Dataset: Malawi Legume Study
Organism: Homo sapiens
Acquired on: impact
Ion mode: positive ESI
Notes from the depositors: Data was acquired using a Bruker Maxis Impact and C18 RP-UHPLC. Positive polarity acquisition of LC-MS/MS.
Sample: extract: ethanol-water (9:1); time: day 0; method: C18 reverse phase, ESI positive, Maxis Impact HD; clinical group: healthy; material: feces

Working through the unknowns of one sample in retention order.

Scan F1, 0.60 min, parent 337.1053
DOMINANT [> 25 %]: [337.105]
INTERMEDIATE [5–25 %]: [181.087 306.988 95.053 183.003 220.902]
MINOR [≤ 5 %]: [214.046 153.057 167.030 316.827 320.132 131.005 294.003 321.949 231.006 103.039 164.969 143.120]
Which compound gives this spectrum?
Best ion formula, uncertain: C18H18NaO5+. This ion alone may not settle the call.

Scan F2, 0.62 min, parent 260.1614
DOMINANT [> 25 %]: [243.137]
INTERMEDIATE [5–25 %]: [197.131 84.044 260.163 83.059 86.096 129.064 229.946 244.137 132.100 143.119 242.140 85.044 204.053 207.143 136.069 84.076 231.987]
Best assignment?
The ion is C11H22N3O4+. A better scan would help confirm this.

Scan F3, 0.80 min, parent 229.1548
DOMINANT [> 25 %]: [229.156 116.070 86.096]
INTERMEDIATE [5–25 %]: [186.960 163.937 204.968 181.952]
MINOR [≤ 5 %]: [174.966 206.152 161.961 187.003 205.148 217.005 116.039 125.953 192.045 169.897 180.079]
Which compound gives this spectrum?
The ion is C11H21N2O3+. A better scan would help confirm this.

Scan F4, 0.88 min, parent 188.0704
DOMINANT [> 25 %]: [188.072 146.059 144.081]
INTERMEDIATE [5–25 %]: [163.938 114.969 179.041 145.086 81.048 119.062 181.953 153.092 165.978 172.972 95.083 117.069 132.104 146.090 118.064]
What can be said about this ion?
Best ion formula, uncertain: C11H10NO2+.

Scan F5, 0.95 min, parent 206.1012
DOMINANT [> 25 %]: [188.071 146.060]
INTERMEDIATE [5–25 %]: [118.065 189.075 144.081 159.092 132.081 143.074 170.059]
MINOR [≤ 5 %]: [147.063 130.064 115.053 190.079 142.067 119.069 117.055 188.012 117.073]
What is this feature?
Low-mass fragments fit 144.081 C10H10N+, 132.081 C9H10N+, 118.065 C8H8N+. No confident formula. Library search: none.

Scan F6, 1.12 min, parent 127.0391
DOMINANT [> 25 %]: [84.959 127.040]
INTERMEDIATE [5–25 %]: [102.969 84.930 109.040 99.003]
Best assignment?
Best ion formula, uncertain: C6H7O3+. Some main peaks are unassigned, so the spectrum may be mixed.

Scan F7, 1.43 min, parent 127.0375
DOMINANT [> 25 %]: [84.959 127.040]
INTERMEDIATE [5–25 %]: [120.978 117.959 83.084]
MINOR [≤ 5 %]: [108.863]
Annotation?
Reads as inorganic or metal-containing ion. A better scan would help confirm this. (p = 0.70)

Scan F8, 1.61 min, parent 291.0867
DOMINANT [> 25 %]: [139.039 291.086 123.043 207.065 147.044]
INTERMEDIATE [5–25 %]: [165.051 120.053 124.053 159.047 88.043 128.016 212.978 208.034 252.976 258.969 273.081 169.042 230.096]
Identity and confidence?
Tentatively epicatechin, Oc1cc(O)c2c(c1)OC(c1ccc(O)c(O)c1)C(O)C2 (C15H14O6, [M+H]+). (p = 0.58).
Candidates for C15H14O6 [M+H]+, with the chance of each: epicatechin, Oc1cc(O)c2c(c1)OC(c1ccc(O)c(O)c1)C(O)C2: 58%; 2-(2,3-dihydroxyphenyl)-3,4-dihydro-2H-chromene-3,5,7-triol, Oc1cc(O)c2c(c1)OC(c1cccc(O)c1O)C(O)C2: 8%; O=C1C=CC(C2Oc3cc(O)cc(O)c3CC2O)CC1=O: 5%; not listed: 29%
Peak assignments: 291.086 C15H15O6+ (precursor); 207.065 C11H11O4+ (loss of C4H4O2); 147.044 C9H7O2+ (loss of C6H8O4); 139.039 C7H7O3+ (loss of C8H8O3)

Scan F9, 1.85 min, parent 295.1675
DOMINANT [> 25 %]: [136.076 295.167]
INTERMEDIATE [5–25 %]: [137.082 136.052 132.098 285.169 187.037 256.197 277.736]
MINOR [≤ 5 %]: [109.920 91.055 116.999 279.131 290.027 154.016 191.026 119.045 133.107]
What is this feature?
Low-mass fragments fit 137.082 C6H9N4+. No confident formula. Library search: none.

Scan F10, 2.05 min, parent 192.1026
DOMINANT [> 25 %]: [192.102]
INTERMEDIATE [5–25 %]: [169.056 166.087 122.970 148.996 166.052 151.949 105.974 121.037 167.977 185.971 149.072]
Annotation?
The ion is C11H14NO2+. A better scan would help confirm this.

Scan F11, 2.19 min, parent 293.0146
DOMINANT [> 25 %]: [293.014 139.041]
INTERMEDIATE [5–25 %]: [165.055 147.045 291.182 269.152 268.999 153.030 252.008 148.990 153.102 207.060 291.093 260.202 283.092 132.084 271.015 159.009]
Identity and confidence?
Best ion formula, uncertain: C9H10N4NaO2S2+. A better scan would help confirm this.

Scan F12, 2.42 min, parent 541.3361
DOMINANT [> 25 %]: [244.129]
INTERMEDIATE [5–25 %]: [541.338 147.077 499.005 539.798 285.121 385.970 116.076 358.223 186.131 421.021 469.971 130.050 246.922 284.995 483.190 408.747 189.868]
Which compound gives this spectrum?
Low-mass fragments fit 147.077 C5H11N2O3+, 130.050 C5H8NO3+. No confident formula. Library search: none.

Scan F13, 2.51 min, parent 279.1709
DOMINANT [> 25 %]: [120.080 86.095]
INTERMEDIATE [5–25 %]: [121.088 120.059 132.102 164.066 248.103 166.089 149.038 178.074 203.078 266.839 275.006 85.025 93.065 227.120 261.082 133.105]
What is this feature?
Ion C15H23N2O3+, likely [M+H]+ of C15H22N2O3; structure open. Class: Carboxylic acids and derivatives. (p = 0.80).
Peak assignments: 132.102 C6H14NO2+ (loss of C9H9NO); 120.080 C8H10N+ (loss of C7H13NO3); 93.065 C2H9N2O2+ (loss of C13H14O)

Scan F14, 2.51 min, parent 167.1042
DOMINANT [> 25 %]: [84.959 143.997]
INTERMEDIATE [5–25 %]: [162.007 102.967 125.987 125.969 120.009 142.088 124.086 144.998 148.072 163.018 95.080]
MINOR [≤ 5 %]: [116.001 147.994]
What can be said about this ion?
Reads as inorganic or metal-containing ion. A better scan would help confirm this. (p = 0.77)

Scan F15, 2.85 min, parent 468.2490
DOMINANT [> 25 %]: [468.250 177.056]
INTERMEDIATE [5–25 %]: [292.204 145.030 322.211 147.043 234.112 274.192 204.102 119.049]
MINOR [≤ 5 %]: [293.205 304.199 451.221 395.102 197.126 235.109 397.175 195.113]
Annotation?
The ion is C26H34N3O5+.

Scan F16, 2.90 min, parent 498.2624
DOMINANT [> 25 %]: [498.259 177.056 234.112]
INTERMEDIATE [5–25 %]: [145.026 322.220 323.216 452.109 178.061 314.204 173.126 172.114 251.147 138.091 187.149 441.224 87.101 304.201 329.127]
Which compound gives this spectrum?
The ion is C27H36N3O6+. A better scan would help confirm this.

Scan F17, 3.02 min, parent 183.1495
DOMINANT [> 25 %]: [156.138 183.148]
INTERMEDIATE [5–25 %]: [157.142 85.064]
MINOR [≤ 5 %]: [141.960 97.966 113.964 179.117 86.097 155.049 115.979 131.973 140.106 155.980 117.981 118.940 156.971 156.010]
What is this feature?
Ion C10H19N2O+, likely [M+H]+ of C10H18N2O; structure open. (p = 0.89).
Peak assignments: 183.148 C10H19N2O+ (precursor); 156.138 C9H18NO+ (loss of HCN); 85.064 C5H9O+ (loss of C5H10N2)

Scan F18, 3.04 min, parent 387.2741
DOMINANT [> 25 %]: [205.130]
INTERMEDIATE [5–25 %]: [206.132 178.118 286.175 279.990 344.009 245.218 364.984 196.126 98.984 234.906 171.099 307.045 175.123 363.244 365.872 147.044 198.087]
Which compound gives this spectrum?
Best ion formula, uncertain: C20H36N4NaO2+. A better scan would help confirm this.

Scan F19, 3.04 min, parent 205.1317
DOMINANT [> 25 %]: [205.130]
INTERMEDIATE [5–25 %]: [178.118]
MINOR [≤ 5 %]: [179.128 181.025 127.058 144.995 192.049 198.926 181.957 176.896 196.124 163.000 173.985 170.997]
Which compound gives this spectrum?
The ion is C10H18N2NaO+. A better scan would help confirm this.

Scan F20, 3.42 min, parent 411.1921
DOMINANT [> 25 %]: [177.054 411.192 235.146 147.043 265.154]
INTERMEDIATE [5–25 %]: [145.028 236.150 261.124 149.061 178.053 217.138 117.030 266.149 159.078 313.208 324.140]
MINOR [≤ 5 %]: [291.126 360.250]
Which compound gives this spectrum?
[M+H]+ of C23H26N2O5; a weak lead is COc1cc(C=CC(=O)NCCCCNC(=O)C=Cc2ccc(O)cc2)ccc1O or something close to it. Class: Cinnamic acids and derivatives. (p = 0.50).
Candidates for C23H26N2O5 [M+H]+, with the chance of each: COc1cc(C=CC(=O)NCCCCNC(=O)C=Cc2ccc(O)cc2)ccc1O: 40%; Coumaroyl feruloylputrescine, COc1cc(C=CC(=O)N(CCCCN)C(=O)C=Cc2ccc(O)cc2)ccc1O: 5%; not listed: 55%
Peak assignments: 411.192 C23H27N2O5+ (precursor); 265.154 C14H21N2O3+ (loss of C9H6O2); 261.124 C14H17N2O3+ (loss of C9H10O2); 177.054 C10H9O3+; 149.061 C9H9O2+; 145.028 C9H5O2+; 117.030 C3H5N2O3+

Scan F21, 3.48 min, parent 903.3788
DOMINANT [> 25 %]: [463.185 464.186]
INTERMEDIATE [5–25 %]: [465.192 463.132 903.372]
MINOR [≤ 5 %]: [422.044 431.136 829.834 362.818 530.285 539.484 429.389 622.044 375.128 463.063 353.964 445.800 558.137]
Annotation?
[2M+Na]+ of C24H28N2O6, probably Diferuloyl putrescine, COc1cc(C=CC(=O)NCCCCNC(=O)C=Cc2ccc(O)c(OC)c2)ccc1O. Class: Cinnamic acids and derivatives. This ion alone may not settle the call. (p = 0.87)

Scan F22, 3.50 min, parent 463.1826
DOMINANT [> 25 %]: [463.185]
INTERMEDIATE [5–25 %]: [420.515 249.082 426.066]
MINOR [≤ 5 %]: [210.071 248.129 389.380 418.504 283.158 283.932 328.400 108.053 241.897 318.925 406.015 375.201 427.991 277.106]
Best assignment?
Best ion formula, uncertain: C24H28N2NaO6+. A better scan would help confirm this.

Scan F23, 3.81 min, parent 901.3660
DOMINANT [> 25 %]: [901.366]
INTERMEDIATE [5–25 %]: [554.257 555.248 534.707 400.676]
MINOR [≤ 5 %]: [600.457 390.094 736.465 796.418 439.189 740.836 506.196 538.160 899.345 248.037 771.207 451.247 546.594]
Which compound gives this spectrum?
Best ion formula, uncertain: C48H54N4NaO12+. This ion alone may not settle the call.

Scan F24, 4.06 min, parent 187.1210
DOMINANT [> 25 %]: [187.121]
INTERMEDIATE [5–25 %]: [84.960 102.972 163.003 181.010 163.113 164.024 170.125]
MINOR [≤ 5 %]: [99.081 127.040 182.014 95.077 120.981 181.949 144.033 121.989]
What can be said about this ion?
Best ion formula, uncertain: C10H16N2Na+. This ion alone may not settle the call.

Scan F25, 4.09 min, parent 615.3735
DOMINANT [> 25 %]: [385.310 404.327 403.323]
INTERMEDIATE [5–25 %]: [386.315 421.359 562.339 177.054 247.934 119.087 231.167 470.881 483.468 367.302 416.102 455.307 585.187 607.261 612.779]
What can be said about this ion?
Ion C32H55O11+, likely [M+H]+ of C32H54O11; structure open.
